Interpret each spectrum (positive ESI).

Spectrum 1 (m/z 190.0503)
very strong, > 60 %: 162.055 [C9H8NO2+ (loss of CO)] 190.050 [precursor]. medium, 5–25 %: 163.059. weak, ≤ 5 %: 144.045 167.977.
Result: Likely Kynurenic acid, O=C(O)c1cc(=O)c2ccccc2[nH]1 (C10H7NO3, [M+H]+). Class: Quinolines and derivatives. Estimated probability 0.71. Retention time: 2.7 min.
Structure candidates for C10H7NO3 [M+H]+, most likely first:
  Kynurenic acid, O=C(O)c1cc(=O)c2ccccc2[nH]1 (0.71)
  8-hydroxy-2-quinolinecarboxylic acid, O=C(O)c1ccc2cccc(O)c2n1 (0.05)
  other (0.24)

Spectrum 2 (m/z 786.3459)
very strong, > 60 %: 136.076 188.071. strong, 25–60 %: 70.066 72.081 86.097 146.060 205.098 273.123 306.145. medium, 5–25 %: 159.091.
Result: Fragments with one fitting formula: 159.091 C10H11N2+, 86.097 C5H12N+, 72.081 C4H10N+, 70.066 C4H8N+. Retention time: 2.7 min.

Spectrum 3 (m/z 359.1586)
very strong, > 60 %: 359.159 [precursor]. strong, 25–60 %: 86.097 [C5H12N+] 204.063 [C9H11NNaO3+]. medium, 5–25 %: 70.066 [C4H8N+] 72.081 [C4H10N+] 84.081 [C5H10N+] 109.101 [C8H13+] 126.092 [C7H12NO+] 163.076 [C10H11O2+] 199.181.
Result: C17H24N2NaO5+; most likely C17H24N2O5 as [M+Na]+. No structure assigned. This scan alone may not settle the call. Estimated probability 0.73. Retention time: 2.7 min.

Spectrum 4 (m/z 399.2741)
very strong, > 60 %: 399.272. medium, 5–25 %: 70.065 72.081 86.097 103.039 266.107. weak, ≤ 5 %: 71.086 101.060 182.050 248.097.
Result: Fragments with one fitting formula: 103.039 C4H7O3+, 86.097 C5H12N+, 72.081 C4H10N+, 71.086 C5H11+, 70.065 C4H8N+. Retention time: 2.7 min.

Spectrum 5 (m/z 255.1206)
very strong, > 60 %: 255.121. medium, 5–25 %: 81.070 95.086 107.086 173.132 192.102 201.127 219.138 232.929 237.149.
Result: Fragments with one fitting formula: 95.086 C7H11+, 81.070 C6H9+. Retention time: 2.7 min.

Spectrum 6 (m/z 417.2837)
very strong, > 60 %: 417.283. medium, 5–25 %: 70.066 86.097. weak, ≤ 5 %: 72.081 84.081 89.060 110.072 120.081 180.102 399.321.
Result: Fragments with one fitting formula: 120.081 C8H10N+, 89.060 C4H9O2+, 86.097 C5H12N+, 84.081 C5H10N+, 72.081 C4H10N+, 70.066 C4H8N+. Retention time: 2.7 min.

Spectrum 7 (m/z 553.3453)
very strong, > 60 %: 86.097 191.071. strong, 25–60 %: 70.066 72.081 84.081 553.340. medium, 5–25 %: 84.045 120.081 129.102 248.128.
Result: Fragments with one fitting formula: 120.081 C8H10N+, 86.097 C5H12N+, 84.081 C5H10N+, 84.045 C4H6NO+, 72.081 C4H10N+, 70.066 C4H8N+. Retention time: 2.7 min.

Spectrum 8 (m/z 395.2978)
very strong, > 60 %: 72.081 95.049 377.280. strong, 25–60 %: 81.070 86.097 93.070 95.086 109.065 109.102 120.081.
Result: Fragments with one fitting formula: 120.081 C8H10N+, 109.102 C8H13+, 95.086 C7H11+, 93.070 C7H9+, 86.097 C5H12N+, 81.070 C6H9+, 72.081 C4H10N+. Retention time: 2.7 min.

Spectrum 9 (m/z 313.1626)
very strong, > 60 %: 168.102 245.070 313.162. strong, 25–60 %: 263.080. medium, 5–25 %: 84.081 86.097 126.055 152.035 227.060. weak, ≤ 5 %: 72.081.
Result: Fragments with one fitting formula: 86.097 C5H12N+, 84.081 C5H10N+, 72.081 C4H10N+. Retention time: 2.7 min.

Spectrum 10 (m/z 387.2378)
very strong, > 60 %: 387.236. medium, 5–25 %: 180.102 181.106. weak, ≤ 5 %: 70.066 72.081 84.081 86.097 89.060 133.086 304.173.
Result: Fragments with one fitting formula: 89.060 C4H9O2+, 86.097 C5H12N+, 84.081 C5H10N+, 72.081 C4H10N+, 70.066 C4H8N+. Retention time: 2.7 min.

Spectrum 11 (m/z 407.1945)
very strong, > 60 %: 407.197 [precursor]. medium, 5–25 %: 70.066 [C4H8N+] 72.081 [C4H10N+] 84.081 [C5H10N+] 86.097 [C5H12N+] 104.071 [C4H10NO2+] 109.101 [C8H13+] 202.085 [C10H13NNaO2+] 225.077 [C12H12NNaO2+•] 291.196 [C18H27O3+].
Result: Best ion formula, uncertain: C22H28N2NaO4+. This ion alone may not settle the call. Estimated probability 0.74. Retention time: 2.7 min.

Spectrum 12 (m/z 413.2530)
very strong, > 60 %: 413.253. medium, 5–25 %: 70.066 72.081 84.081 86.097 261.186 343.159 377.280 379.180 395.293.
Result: Fragments with one fitting formula: 86.097 C5H12N+, 84.081 C5H10N+, 72.081 C4H10N+, 70.066 C4H8N+. Retention time: 2.8 min.

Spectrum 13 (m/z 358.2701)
very strong, > 60 %: 86.097 [C5H12N+]. strong, 25–60 %: 199.181 [C11H23N2O+]. medium, 5–25 %: 70.066 [C4H8N+] 72.081 [C4H10N+] 84.045 [C4H6NO+] 84.081 [C5H10N+] 126.092 [C7H12NO+] 130.050 [C5H8NO3+] 227.176 [C12H23N2O2+] 245.186 [C12H25N2O3+].
Result: C18H36N3O4+; most likely C18H35N3O4 as [M+H]+. No structure assigned. Estimated probability 0.92. Retention time: 2.8 min.
Structure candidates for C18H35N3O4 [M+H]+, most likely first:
  Leu-leu-leu, CC(C)CC(N)C(=O)NC(CC(C)C)C(=O)NC(CC(C)C)C(=O)O (0.15)
  Ile-Ile-Ile, CCC(C)C(N)C(=O)NC(C(=O)NC(C(=O)O)C(C)CC)C(C)CC (0.04)
  other (0.81)

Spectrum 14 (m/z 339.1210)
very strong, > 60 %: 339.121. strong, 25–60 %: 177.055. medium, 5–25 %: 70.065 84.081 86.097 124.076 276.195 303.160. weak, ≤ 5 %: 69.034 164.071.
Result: Fragments with one fitting formula: 124.076 C7H10NO+, 86.097 C5H12N+, 84.081 C5H10N+, 70.065 C4H8N+, 69.034 C4H5O+. Retention time: 2.8 min.

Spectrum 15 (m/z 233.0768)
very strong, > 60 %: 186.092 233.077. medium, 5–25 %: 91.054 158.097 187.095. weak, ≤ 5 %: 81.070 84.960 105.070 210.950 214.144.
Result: Fragments with one fitting formula: 105.070 C8H9+, 91.054 C7H7+, 81.070 C6H9+. Retention time: 2.8 min.

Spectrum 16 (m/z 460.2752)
very strong, > 60 %: 150.059 [C5H12NO2S+]. strong, 25–60 %: 104.053 [C4H10NS+] 133.032 [C5H9O2S+]. medium, 5–25 %: 56.050 [C3H6N+] 72.081 [C4H10N+] 86.097 [C5H12N+] 102.055 [C4H8NO2+] 125.097 [C8H13O+]. weak, ≤ 5 %: 70.066 [C4H8N+] 189.112 [C9H17O4+].
Result: Best ion formula, uncertain: C23H42NO6S+. Estimated probability 0.76. Retention time: 2.8 min.

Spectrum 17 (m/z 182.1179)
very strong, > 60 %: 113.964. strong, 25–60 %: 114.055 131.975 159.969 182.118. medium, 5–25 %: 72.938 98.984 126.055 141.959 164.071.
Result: Best ion formula, uncertain: C10H16NO2+. This scan alone may not settle the call. Much of the strong signal is not assigned to this ion. Retention time: 2.8 min.

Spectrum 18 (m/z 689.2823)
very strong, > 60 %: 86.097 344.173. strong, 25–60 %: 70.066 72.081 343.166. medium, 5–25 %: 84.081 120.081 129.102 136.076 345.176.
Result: Fragments with one fitting formula: 120.081 C8H10N+, 86.097 C5H12N+, 84.081 C5H10N+, 72.081 C4H10N+, 70.066 C4H8N+. Retention time: 2.8 min.

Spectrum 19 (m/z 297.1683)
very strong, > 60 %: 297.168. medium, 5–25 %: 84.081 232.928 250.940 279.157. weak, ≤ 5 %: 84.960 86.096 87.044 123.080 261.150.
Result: Precursor loses H2O to 279.157. Fragments with one fitting formula: 87.044 C4H7O2+, 86.096 C5H12N+, 84.081 C5H10N+. Retention time: 2.8 min.

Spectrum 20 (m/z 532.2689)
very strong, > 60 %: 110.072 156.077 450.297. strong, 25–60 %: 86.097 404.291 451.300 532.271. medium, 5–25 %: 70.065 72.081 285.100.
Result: Tentative formulas, best first: C24H42N3O8S+ 0.53. If right, neutral C24H41N3O8S, [M+H]+. If C24H42N3O8S+: fragments: 450.297 C24H40N3O5+, 404.291 C23H38N3O3+, 285.100 C10H21O7S+, 156.077 C6H10N3O2+, 110.072 C5H8N3+, 86.097 C5H12N+, 72.081 C4H10N+, 70.065 C4H8N+. Retention time: 2.8 min.

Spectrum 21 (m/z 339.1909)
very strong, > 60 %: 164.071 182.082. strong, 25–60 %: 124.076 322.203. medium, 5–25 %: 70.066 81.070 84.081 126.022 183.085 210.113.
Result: Tentative formulas, best first: C17H27N2O5+ 0.17. Fragments with one fitting formula: 84.081 C5H10N+, 81.070 C6H9+, 70.066 C4H8N+. Retention time: 2.8 min.

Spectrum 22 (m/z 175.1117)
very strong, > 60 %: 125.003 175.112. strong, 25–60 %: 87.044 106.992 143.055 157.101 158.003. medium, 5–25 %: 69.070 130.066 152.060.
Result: Best ion formula, uncertain: C12H15O+. May be an in-source fragment. Much of the strong signal is not assigned to this ion. Retention time: 2.9 min.

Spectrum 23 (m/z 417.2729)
very strong, > 60 %: 417.275 [precursor]. medium, 5–25 %: 70.066 [C4H8N+] 72.081 [C4H10N+] 84.081 [C5H10N+] 86.097 [C5H12N+] 120.081 [C8H10N+] 167.071 [C9H11O3+] 375.082 399.322. weak, ≤ 5 %: 269.222.
Result: Best ion formula, uncertain: C22H38N2NaO4+. This ion alone may not settle the call. Estimated probability 0.68. Retention time: 2.9 min.

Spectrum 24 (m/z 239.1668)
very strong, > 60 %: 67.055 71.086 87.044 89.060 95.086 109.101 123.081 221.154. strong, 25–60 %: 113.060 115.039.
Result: Unassigned. Retention time: 2.9 min.

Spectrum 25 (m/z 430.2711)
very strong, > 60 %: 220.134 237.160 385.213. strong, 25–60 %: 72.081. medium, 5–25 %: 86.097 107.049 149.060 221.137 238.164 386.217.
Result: Tentative formulas, best first: C22H41NO5P+ 0.14; C24H36N3O4+ 0.14. Precursor loses C2H7N to 385.213. Fragments with one fitting formula: 86.097 C5H12N+, 72.081 C4H10N+. Retention time: 2.9 min.

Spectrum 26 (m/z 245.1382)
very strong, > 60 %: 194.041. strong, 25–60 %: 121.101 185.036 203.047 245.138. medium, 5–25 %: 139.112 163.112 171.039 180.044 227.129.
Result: Best ion formula, uncertain: C12H21O5+. This scan alone may not settle the call. Much of the strong signal is not assigned to this ion. Retention time: 2.9 min.

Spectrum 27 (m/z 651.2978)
very strong, > 60 %: 86.097 [C5H12N+] 120.081 [C8H10N+] 337.119 [C19H17N2O4+]. strong, 25–60 %: 70.066 [C4H8N+] 72.081 [C4H10N+] 140.071 [C7H10NO2+] 166.087 [C9H12NO2+] 338.126 [C16H20NO7+] 339.134 [C19H19N2O4+] 478.199.
Result: Best ion formula, uncertain: C34H43N4O9+. This ion alone may not settle the call. Estimated probability 0.68. Retention time: 2.9 min.

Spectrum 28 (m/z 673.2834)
very strong, > 60 %: 86.097 [C5H12N+]. strong, 25–60 %: 70.066 [C4H8N+] 72.081 [C4H10N+] 361.115. medium, 5–25 %: 129.102 [C6H13N2O+] 163.061 205.071 329.148 501.186 641.257 [C33H38N4NaO8+ (loss of CH4O)].
Result: C34H42N4NaO9+; most likely C34H42N4O9 as [M+Na]+. No structure assigned. Estimated probability 0.74. Retention time: 2.9 min.

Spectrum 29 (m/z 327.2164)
very strong, > 60 %: 59.050 [C3H7O+]. strong, 25–60 %: 117.091 [C6H13O2+] 291.196 [C18H27O3+ (loss of 2 H2O)]. medium, 5–25 %: 57.034 [C3H5O+] 81.070 [C6H9+] 89.060 95.086 [C7H11+] 97.065 [C6H9O+] 123.081 [C8H11O+] 273.185 [C18H25O2+ (loss of 3 H2O)].
Result: C18H31O5+; most likely C18H30O5 as [M+H]+. No structure assigned. Estimated probability 0.72. Retention time: 2.9 min.

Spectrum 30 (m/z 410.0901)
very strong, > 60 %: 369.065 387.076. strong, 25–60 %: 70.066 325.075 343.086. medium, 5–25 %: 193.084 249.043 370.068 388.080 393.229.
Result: Fragments with one fitting formula: 70.066 C4H8N+. Retention time: 2.9 min.

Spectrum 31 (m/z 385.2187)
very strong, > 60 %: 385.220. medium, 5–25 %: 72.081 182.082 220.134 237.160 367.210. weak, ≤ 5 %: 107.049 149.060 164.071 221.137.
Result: Precursor loses H2O to 367.210. Fragments with one fitting formula: 72.081 C4H10N+. Retention time: 2.9 min.

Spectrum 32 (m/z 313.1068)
very strong, > 60 %: 295.096 [C18H15O4+ (loss of H2O)]. strong, 25–60 %: 249.091 [C17H13O2+ (loss of CH2O2 + H2O)] 267.102 [C17H15O3+ (loss of CH2O2)]. medium, 5–25 %: 221.097 [C16H13O+ (loss of C2H4O4)] 225.091 [C15H13O2+ (loss of C3H4O3)] 268.105 277.086 [C18H13O3+ (loss of 2 H2O)] 296.100. weak, ≤ 5 %: 250.095 313.106 [precursor].
Result: C18H17O5+; most likely C18H16O5 as [M+H]+. No structure assigned. Estimated probability 0.88. Retention time: 2.9 min.

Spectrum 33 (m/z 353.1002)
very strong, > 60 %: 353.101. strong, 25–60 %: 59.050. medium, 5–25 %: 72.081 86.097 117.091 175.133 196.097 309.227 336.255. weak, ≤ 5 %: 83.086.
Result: Fragments with one fitting formula: 86.097 C5H12N+, 83.086 C6H11+, 72.081 C4H10N+, 59.050 C3H7O+. Retention time: 2.9 min.

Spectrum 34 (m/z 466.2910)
very strong, > 60 %: 110.071 [C5H8N3+] 156.077 [C6H10N3O2+] 466.292 [precursor]. medium, 5–25 %: 70.066 [C4H8N+] 84.081 [C5H10N+] 86.097 [C5H12N+] 89.060 95.060 [C5H7N2+] 112.087 [C5H10N3+] 420.286 [C23H38N3O4+ (loss of CH2O2)].
Result: Best ion formula, uncertain: C24H40N3O6+. Estimated probability 0.64. Retention time: 2.9 min.

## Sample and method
Species: Mus musculus
Mass spectrometer: Q Exactive
Method: C18 UHPLC, Q Exactive, positive mode
Strain: C57BL/6N
Material: feces
Data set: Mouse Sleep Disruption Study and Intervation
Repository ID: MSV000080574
